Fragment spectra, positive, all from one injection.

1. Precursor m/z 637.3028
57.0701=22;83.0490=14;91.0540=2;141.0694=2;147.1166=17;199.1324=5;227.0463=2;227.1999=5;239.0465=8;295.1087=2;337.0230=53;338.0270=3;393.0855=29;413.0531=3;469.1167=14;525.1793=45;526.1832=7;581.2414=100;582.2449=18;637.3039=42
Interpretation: Best ion formula, uncertain: C33H51O8P2+. Observed at 8.3 min.
Ranked candidates for C33H50O8P2 [M+H]+: CC(C)(C)c1ccc(OP2(=O)OCC3(CO2)COP(=O)(Oc2ccc(C(C)(C)C)cc2C(C)(C)C)OC3)c(C(C)(C)C)c1 (0.47); other (0.53)
Assigned peaks: 57.0701 C4H9+; 83.0490 C5H7O+; 147.1166 C11H15+; 199.1324 C11H19O3+; 227.1999 C14H27O2+; 239.0465 C11H12O4P+; 337.0230 C11H15O8P2+; 393.0855 C15H23O8P2+; 469.1167 C21H27O8P2+; 525.1793 C25H35O8P2+; 581.2414 C29H43O8P2+; 637.3039 C33H51O8P2+ (precursor)

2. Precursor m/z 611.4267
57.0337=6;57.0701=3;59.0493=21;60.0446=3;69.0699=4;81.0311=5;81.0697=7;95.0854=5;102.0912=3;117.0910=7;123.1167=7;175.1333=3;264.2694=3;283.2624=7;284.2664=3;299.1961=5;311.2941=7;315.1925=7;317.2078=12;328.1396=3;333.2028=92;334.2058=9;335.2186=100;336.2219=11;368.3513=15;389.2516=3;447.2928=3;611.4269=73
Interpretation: Best ion formula, uncertain: C36H60NaO6+. Another ion of the same compound would help confirm this. Observed at 8.3 min.
Assigned peaks: 57.0337 C3H5O+; 59.0493 C3H7O+; 69.0699 C5H9+; 81.0311 C3H6NaO+; 81.0697 C6H9+; 95.0854 C7H11+; 117.0910 C6H13O2+; 123.1167 C9H15+; 283.2624 C18H35O2+; 311.2941 C20H39O2+; 315.1925 C18H28NaO3+; 317.2078 C18H30NaO3+; 333.2028 C18H30NaO4+; 335.2186 C18H32NaO4+; 611.4269 C36H60NaO6+ (precursor)

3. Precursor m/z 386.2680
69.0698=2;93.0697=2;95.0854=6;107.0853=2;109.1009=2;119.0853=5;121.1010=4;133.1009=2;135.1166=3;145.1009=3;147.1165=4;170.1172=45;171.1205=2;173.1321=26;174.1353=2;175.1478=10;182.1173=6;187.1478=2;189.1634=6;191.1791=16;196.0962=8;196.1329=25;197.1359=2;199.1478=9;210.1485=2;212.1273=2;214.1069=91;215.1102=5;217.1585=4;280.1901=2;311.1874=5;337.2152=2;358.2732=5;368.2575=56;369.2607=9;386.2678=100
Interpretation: Ion C24H36NO3+, likely [M+H]+ of C24H35NO3; structure open. Observed at 8.3 min.
Assigned peaks: 95.0854 C7H11+; 119.0853 C9H11+; 121.1010 C9H13+; 147.1165 C11H15+; 170.1172 C9H16NO2+; 173.1321 C13H17+; 175.1478 C13H19+; 182.1173 C10H16NO2+; 189.1634 C14H21+; 191.1791 C14H23+; 196.0962 C10H14NO3+; 196.1329 C11H18NO2+; 199.1478 C15H19+; 217.1585 C15H21O+; 358.2732 C23H36NO2+; 368.2575 C24H34NO2+; 386.2678 C24H36NO3+ (precursor)

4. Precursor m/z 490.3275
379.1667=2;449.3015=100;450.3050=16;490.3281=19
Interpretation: Best ion formula, uncertain: C30H45NNaO3+. Another ion of the same compound would help confirm this. Observed at 8.2 min.
Assigned peaks: 449.3015 C28H42NaO3+; 490.3281 C30H45NNaO3+ (precursor)

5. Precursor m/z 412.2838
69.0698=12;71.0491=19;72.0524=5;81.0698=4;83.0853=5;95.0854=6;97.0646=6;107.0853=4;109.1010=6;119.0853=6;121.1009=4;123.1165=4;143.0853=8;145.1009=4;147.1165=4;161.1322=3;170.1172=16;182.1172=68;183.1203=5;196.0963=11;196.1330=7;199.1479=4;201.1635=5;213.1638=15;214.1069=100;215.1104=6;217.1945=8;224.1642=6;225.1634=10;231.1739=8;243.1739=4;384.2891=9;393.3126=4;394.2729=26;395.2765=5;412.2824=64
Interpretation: The ion is C26H38NO3+. Likely class: Prenol lipids. Observed at 8.3 min.
Assigned peaks: 69.0698 C5H9+; 71.0491 C4H7O+; 83.0853 C6H11+; 95.0854 C7H11+; 97.0646 C6H9O+; 107.0853 C8H11+; 109.1010 C8H13+; 119.0853 C9H11+; 143.0853 C11H11+; 145.1009 C11H13+; 170.1172 C9H16NO2+; 182.1172 C10H16NO2+; 196.0963 C10H14NO3+; 196.1330 C11H18NO2+; 201.1635 C15H21+; 213.1638 C16H21+; 217.1945 C16H25+; 224.1642 C13H22NO2+; 225.1634 C17H21+; 231.1739 C16H23O+; 384.2891 C25H38NO2+; 394.2729 C26H36NO2+; 412.2824 C26H38NO3+ (precursor)

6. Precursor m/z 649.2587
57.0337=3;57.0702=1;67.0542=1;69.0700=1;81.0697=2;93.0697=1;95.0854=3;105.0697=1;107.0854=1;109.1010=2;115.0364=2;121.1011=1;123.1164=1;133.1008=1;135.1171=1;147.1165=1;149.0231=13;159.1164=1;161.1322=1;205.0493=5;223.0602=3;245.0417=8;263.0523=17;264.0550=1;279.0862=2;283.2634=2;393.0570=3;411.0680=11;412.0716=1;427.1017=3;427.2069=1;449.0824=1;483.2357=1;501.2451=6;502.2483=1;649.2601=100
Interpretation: Ion C34H42NaO11+, likely [M+Na]+ of C34H42O11; structure open. Observed at 8.2 min.
Assigned peaks: 57.0337 C3H5O+; 57.0702 C4H9+; 67.0542 C5H7+; 69.0700 C5H9+; 81.0697 C6H9+; 93.0697 C7H9+; 95.0854 C7H11+; 105.0697 C8H9+; 107.0854 C8H11+; 109.1010 C8H13+; 115.0364 C3H8NaO3+; 121.1011 C9H13+; 123.1164 C9H15+; 133.1008 C10H13+; 135.1171 C10H15+; 147.1165 C11H15+; 149.0231 C8H5O3+; 159.1164 C12H15+; 161.1322 C12H17+; 205.0493 C11H9O4+; 223.0602 C11H11O5+; 245.0417 C11H10NaO5+; 263.0523 C11H12NaO6+; 279.0862 C14H15O6+; 283.2634 C18H35O2+; 393.0570 C19H14NaO8+; 411.0680 C19H16NaO9+; 427.1017 C22H19O9+; 449.0824 C22H18NaO9+; 501.2451 C26H38NaO8+; 649.2601 C34H42NaO11+ (precursor)

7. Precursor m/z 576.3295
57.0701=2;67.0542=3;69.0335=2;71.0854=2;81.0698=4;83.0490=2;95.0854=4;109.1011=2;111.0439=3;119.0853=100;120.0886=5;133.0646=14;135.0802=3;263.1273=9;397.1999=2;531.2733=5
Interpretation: Small ions: 119.0853 C9H11+. Ranked ion formulas (unconfirmed): C35H46NO6+ (95% of fragment height). Observed at 8.2 min.

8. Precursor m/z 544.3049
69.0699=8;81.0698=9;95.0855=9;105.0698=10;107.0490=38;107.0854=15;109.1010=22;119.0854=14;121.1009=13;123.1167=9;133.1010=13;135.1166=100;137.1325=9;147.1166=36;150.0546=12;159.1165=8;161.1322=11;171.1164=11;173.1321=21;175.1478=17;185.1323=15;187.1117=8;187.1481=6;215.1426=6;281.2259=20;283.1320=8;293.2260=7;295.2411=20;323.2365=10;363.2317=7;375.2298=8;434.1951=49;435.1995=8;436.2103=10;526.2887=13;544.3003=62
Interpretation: Ranked ion formulas (unconfirmed): C34H42NO5+ (96% of fragment height). If C34H42NO5+: assigned ions: 436.2103 C26H30NO5+, 434.1951 C26H28NO5+, 363.2317 C25H31O2+, 323.2365 C23H31O+, 295.2411 C22H31+, 293.2260 C22H29+, 283.1320 C18H19O3+, 281.2259 C21H29+, 215.1426 C15H19O+, 187.1481 C14H19+, 187.1117 C13H15O+, 185.1323 C14H17+, 175.1478 C13H19+, 173.1321 C13H17+, 171.1164 C13H15+, 161.1322 C12H17+, 159.1165 C12H15+, 150.0546 C8H8NO2+, 147.1166 C11H15+, 137.1325 C10H17+, 135.1166 C10H15+, 133.1010 C10H13+, 123.1167 C9H15+, 121.1009 C9H13+, 119.0854 C9H11+, 109.1010 C8H13+, 107.0854 C8H11+, 107.0490 C7H7O+, 105.0698 C8H9+, 95.0855 C7H11+, 81.0698 C6H9+, 69.0699 C5H9+. Observed at 8.3 min.

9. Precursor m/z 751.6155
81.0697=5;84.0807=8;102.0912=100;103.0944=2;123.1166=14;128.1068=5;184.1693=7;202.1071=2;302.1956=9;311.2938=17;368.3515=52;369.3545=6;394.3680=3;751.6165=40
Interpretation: Small ions: 123.1166 C9H15+, 102.0912 C5H12NO+, 84.0807 C5H10N+, 81.0697 C6H9+. Ranked ion formulas (unconfirmed): C42H84N2NaO7+ (90% of fragment height). Observed at 8.2 min.

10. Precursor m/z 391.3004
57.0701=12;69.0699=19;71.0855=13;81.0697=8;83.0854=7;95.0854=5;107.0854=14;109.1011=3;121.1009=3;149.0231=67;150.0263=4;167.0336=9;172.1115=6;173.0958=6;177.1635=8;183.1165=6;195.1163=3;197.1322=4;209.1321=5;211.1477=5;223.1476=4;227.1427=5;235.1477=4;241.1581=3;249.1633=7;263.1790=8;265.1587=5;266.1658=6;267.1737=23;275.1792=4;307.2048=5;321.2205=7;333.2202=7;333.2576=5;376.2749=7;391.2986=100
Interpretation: Best ion formula, uncertain: C28H39O+. Another ion of the same compound would help confirm this. Observed at 8.2 min.
Assigned peaks: 57.0701 C4H9+; 69.0699 C5H9+; 71.0855 C5H11+; 81.0697 C6H9+; 83.0854 C6H11+; 95.0854 C7H11+; 107.0854 C8H11+; 109.1011 C8H13+; 121.1009 C9H13+; 173.0958 C12H13O+; 177.1635 C13H21+; 183.1165 C14H15+; 195.1163 C15H15+; 197.1322 C15H17+; 209.1321 C16H17+; 211.1477 C16H19+; 223.1476 C17H19+; 227.1427 C16H19O+; 235.1477 C18H19+; 241.1581 C17H21O+; 249.1633 C19H21+; 263.1790 C20H23+; 265.1587 C19H21O+; 267.1737 C19H23O+; 275.1792 C21H23+; 307.2048 C22H27O+; 321.2205 C23H29O+; 333.2202 C24H29O+; 333.2576 C25H33+; 376.2749 C27H36O+•; 391.2986 C28H39O+ (precursor)

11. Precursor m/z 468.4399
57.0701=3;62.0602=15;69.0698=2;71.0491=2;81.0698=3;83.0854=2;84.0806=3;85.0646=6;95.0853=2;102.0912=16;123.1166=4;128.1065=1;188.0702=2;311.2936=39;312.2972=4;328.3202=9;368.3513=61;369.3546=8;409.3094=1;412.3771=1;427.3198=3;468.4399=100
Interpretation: Likely CCCCCCCCCCCCCCCCCC(=O)OCCN1C(C)(C)CC(O)CC1(C)C or a close isomer (C29H57NO3, [M+H]+). Likely class: Fatty Acyls. Observed at 8.2 min.
Ranked candidates for C29H57NO3 [M+H]+: CCCCCCCCCCCCCCCCCC(=O)OCCN1C(C)(C)CC(O)CC1(C)C (0.71); other (0.29)
Assigned peaks: 57.0701 C4H9+; 62.0602 C2H8NO+; 81.0698 C6H9+; 84.0806 C5H10N+; 85.0646 C5H9O+; 102.0912 C5H12NO+; 123.1166 C9H15+; 311.2936 C20H39O2+; 328.3202 C20H42NO2+; 368.3513 C23H46NO2+; 468.4399 C29H58NO3+ (precursor)

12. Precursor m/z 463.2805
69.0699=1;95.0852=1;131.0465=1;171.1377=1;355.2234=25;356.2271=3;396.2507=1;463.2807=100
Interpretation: Ion C28H40NaO4+, likely [M+Na]+ of C28H40O4; structure open. Observed at 8.2 min.
Ranked candidates for C28H40O4 [M+Na]+: Jiangxienone, CC(C)C(C)C=CC(C)C1CCC2C(=CC(=O)OC3(C)CCC=CC3=O)C(=O)CCC21C (0.48); other (0.52)
Assigned peaks: 171.1377 C10H19O2+; 355.2234 C21H32NaO3+; 463.2807 C28H40NaO4+ (precursor)

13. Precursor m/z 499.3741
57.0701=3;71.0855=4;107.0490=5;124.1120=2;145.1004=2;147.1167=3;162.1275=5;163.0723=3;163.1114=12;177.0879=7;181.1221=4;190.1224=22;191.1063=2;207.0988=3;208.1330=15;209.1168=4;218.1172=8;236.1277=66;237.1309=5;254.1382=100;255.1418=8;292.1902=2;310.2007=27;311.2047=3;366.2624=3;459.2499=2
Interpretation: Best ion formula, uncertain: C27H51N2O6+. Observed at 8.3 min.
Assigned peaks: 107.0490 C7H7O+; 162.1275 C11H16N+; 163.1114 C11H15O+; 181.1221 C11H17O2+; 190.1224 C12H16NO+; 208.1330 C12H18NO2+; 218.1172 C13H16NO2+; 236.1277 C13H18NO3+; 254.1382 C13H20NO4+; 310.2007 C17H28NO4+

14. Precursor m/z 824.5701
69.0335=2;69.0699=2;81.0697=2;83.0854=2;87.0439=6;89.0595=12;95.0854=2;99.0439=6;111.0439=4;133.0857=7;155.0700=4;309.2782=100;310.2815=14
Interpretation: Best ion formula, uncertain: C42H82NO14+. Observed at 8.3 min.
Assigned peaks: 87.0439 C4H7O2+; 89.0595 C4H9O2+; 99.0439 C5H7O2+; 111.0439 C6H7O2+; 133.0857 C6H13O3+; 309.2782 C20H37O2+

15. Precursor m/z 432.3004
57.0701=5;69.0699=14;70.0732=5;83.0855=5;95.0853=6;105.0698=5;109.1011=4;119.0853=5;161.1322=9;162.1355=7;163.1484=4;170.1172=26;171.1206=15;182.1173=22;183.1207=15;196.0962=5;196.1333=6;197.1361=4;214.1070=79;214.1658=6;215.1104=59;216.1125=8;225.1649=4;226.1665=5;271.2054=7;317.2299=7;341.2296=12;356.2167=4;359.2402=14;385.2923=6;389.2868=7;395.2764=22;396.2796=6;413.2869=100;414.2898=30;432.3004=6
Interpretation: Small ions: 170.1172 C9H16NO2+, 161.1322 C12H17+, 119.0853 C9H11+, 105.0698 C8H9+, 95.0853 C7H11+, 83.0855 C6H11+, 69.0699 C5H9+. Observed at 8.2 min.

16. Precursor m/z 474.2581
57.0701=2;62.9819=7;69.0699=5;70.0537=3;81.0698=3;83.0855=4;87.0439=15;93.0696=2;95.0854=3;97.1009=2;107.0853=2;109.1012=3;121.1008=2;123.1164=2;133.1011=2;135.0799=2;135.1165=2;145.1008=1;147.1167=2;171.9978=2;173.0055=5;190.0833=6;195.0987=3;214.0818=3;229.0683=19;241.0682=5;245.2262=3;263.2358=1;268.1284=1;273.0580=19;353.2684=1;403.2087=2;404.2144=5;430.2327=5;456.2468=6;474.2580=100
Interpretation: Mass differences fit H2O to 456.2468. Small ions: 147.1167 C11H15+, 145.1008 C11H13+, 135.1165 C10H15+, 135.0799 C9H11O+, 133.1011 C10H13+, 123.1164 C9H15+, 121.1008 C9H13+, 109.1012 C8H13+, 107.0853 C8H11+, 97.1009 C7H13+, 95.0854 C7H11+, 93.0696 C7H9+, 87.0439 C4H7O2+, 83.0855 C6H11+, 81.0698 C6H9+, 69.0699 C5H9+, 57.0701 C4H9+. Observed at 8.3 min.

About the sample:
Sample origin: Alternaria
Instrument: Q Exactive
Study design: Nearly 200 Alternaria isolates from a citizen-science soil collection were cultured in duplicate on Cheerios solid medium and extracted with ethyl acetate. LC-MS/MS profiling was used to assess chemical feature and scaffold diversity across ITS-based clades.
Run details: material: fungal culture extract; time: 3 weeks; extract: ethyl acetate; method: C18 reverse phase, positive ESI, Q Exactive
Project: Chemical and Genetic Fungal Diversity
